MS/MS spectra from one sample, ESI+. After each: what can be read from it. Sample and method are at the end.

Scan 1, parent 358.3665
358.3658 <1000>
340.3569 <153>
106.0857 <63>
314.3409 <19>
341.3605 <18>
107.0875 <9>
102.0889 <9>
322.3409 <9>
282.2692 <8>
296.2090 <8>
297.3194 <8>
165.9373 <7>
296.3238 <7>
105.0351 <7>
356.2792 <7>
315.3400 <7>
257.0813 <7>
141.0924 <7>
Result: Precursor loses H2O to 340.3569. Low-mass fragments fit 106.0857 C4H12NO2+. Observed at 6.7 min.

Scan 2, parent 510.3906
184.0727 <1000> [C5H15NO4P+]
104.1073 <678> [C5H14NO+]
510.3898 <207> [C26H57NO6P+ precursor]
124.9991 <187> [C2H6O4P+]
185.0735 <93>
105.1096 <67>
341.3112 <44>
184.0305 <42>
Result: Likely the lipid LPC O-18:0 (C26H56NO6P, [M+H]+). Estimated probability 0.75. Observed at 6.7 min.

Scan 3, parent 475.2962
251.0461 <1000> [C12H12O4P+]
307.1080 <742>
363.1715 <426> [C20H28O4P+]
308.1091 <113>
252.0494 <110>
364.1768 <56>
Result: Tentatively bis(2,4-ditert-butylphenyl) hydrogen phosphate, CC(C)(C)c1ccc(OP(=O)(O)Oc2ccc(C(C)(C)C)cc2C(C)(C)C)c(C(C)(C)C)c1 (C28H43O4P, [M+H]+). Likely class: Organic phosphoric acids and derivatives. This scan alone may not settle the call. Estimated probability 0.51. Observed at 7.1 min.
Ranked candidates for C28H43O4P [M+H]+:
  bis(2,4-ditert-butylphenyl) hydrogen phosphate, CC(C)(C)c1ccc(OP(=O)(O)Oc2ccc(C(C)(C)C)cc2C(C)(C)C)c(C(C)(C)C)c1 (51%)
  something else (49%)

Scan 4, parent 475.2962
307.1088 <1000> [C16H20O4P+]
251.0464 <915> [C12H12O4P+]
363.1705 <706>
308.1125 <278>
252.0499 <166>
364.1703 <165>
419.2269 <72>
363.1275 <56>
269.0611 <52>
307.0596 <52>
309.1133 <47>
377.1981 <42>
216.0476 <41>
198.9120 <41>
133.0704 <40>
Result: Likely formula C28H43O4P ([M+H]+, ion C28H44O4P+). Likely class: Organic phosphoric acids and derivatives. Estimated probability 0.88. Observed at 7.2 min.
Ranked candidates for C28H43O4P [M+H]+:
  bis(2,4-ditert-butylphenyl) hydrogen phosphate, CC(C)(C)c1ccc(OP(=O)(O)Oc2ccc(C(C)(C)C)cc2C(C)(C)C)c(C(C)(C)C)c1 (30%)
  bis(2,6-ditert-butylphenyl) hydrogen phosphate, CC(C)(C)c1cccc(C(C)(C)C)c1OP(=O)(O)Oc1c(C(C)(C)C)cccc1C(C)(C)C (7%)
  CC(C)(C)CC(C)(C)c1ccc(OP(=O)(O)Oc2ccc(C(C)(C)CC(C)(C)C)cc2)cc1 (4%)
  bis(3,5-ditert-butylphenyl) hydrogen phosphate, CC(C)(C)c1cc(OP(=O)(O)Oc2cc(C(C)(C)C)cc(C(C)(C)C)c2)cc(C(C)(C)C)c1 (3%)
  something else (56%)

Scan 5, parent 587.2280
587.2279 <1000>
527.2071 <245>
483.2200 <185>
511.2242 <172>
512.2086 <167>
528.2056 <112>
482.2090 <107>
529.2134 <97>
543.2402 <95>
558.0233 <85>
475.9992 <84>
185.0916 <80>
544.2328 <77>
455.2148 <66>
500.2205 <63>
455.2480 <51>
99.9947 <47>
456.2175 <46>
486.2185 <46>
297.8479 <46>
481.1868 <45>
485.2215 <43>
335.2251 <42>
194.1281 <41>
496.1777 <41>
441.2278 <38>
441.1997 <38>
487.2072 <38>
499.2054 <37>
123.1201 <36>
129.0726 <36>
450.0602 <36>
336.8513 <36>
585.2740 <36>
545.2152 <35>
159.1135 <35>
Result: Precursor loses C2H4O2 to 527.2071. Low-mass fragments fit 159.1135 C7H15N2O2+. Observed at 7.6 min.

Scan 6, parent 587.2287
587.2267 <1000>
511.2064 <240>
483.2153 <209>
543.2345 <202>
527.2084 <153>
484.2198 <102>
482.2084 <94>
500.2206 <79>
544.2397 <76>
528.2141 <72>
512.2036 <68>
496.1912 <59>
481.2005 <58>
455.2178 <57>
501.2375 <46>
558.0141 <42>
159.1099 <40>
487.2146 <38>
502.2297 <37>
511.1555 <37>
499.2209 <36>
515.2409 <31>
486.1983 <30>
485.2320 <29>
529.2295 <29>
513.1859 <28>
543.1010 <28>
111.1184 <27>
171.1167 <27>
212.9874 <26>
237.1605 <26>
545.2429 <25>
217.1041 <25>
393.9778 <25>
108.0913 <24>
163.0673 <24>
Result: Precursor loses C2H4O2 to 527.2084. Low-mass fragments fit 171.1167 C13H15+. Observed at 7.6 min.

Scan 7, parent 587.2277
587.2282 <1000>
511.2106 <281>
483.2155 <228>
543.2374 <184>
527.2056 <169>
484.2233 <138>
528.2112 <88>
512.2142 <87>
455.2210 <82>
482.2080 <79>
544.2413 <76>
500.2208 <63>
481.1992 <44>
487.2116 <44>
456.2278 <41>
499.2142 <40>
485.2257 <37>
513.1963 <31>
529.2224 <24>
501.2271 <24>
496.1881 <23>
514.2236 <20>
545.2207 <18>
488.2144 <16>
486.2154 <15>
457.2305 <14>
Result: Precursor loses CO2 to 543.2374, C2H4O2 to 527.2056. Observed at 7.6 min.

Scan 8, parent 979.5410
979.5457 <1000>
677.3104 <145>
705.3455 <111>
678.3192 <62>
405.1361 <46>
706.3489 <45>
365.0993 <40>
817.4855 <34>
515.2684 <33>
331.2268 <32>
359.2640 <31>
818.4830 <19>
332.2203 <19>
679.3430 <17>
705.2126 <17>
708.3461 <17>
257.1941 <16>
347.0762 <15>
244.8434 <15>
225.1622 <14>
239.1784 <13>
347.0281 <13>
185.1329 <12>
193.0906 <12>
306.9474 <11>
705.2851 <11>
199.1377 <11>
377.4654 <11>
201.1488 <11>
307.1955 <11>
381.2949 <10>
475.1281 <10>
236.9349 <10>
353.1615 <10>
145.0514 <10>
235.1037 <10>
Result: Precursor loses C6H10O5 to 817.4855. Observed at 7.9 min.

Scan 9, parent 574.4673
574.4668 <1000> [C32H64NO7+ precursor]
104.1067 <655> [C5H14NO+]
132.1017 <376> [C6H14NO2+]
252.1442 <89> [C10H22NO6+]
572.4391 <67>
105.1092 <60>
124.0883 <55>
457.2495 <53>
571.3889 <53>
572.0372 <48>
216.1535 <45>
253.1494 <44>
Result: Likely formula C32H63NO7 ([M+H]+, ion C32H64NO7+). Likely class: Organonitrogen compounds. This scan alone may not settle the call. Estimated probability 0.76. Observed at 8.1 min.
Ranked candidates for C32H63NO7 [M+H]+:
  CCCCCCCCCCCCCCCCCCCCCC(=O)OCC(O)COC(OCC[N+](C)(C)C)C(=O)[O-] (43%)
  something else (57%)

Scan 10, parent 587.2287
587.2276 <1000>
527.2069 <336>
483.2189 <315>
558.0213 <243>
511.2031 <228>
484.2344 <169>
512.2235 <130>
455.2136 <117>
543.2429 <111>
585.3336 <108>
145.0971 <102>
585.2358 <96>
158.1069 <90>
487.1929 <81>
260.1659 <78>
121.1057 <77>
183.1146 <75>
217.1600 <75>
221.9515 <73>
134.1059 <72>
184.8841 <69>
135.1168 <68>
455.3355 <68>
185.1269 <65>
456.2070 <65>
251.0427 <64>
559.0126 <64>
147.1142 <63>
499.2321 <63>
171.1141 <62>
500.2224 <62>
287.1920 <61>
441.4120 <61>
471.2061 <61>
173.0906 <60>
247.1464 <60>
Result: Precursor loses C2H4O2 to 527.2069. Low-mass fragments fit 145.0971 C6H13N2O2+, 135.1168 C10H15+. Observed at 8.3 min.

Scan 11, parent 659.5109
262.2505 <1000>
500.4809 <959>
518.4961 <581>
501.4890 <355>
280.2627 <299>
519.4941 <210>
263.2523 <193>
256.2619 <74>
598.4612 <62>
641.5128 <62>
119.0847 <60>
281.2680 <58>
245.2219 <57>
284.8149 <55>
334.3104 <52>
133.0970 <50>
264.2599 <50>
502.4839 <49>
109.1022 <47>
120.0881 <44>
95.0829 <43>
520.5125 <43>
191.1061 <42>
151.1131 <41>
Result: The ion is C36H72N2O6P+. Observed at 8.7 min.

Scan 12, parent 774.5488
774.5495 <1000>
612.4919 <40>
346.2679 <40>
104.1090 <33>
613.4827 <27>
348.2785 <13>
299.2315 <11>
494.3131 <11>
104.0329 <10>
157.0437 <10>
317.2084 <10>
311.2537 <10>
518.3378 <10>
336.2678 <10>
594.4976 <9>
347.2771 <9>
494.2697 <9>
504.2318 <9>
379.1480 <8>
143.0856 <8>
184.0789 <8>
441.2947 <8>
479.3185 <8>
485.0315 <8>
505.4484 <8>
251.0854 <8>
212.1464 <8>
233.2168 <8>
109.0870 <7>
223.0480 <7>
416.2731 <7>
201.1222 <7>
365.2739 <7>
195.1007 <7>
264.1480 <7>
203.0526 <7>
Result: Ion formula probably C43H77NNaO9+. This scan alone may not settle the call. Observed at 8.9 min.

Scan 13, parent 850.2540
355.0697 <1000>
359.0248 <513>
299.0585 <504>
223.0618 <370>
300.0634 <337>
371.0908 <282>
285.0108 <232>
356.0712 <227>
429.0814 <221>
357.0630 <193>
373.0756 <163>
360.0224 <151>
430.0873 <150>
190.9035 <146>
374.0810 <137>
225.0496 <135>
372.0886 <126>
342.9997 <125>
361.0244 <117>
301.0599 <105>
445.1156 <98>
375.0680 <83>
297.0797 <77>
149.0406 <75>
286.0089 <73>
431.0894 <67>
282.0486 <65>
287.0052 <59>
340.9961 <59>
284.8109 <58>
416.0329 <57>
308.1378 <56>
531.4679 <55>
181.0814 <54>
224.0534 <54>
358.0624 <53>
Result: Reads as siloxane background ion. Estimated probability 0.95. Observed at 9.4 min.

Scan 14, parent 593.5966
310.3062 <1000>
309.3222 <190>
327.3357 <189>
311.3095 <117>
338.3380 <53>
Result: Ion formula probably C38H77N2O2+. This scan alone may not settle the call. Much of the strong signal is not assigned to this ion. Observed at 9.6 min.

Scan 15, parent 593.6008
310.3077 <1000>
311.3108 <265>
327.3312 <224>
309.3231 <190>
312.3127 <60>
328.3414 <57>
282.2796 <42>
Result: Ion formula probably C38H77N2O2+. This scan alone may not settle the call. Observed at 9.6 min.

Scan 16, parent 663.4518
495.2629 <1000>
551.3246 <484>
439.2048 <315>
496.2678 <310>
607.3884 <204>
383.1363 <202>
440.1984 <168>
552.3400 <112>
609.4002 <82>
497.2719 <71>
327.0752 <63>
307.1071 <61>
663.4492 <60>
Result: Ion formula probably C42H64O4P+. This scan alone may not settle the call. Observed at 10.3 min.

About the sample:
Source given for the study: Coral
Mass spectrometer: Q Exactive
Study: Coral Organelles
Accession: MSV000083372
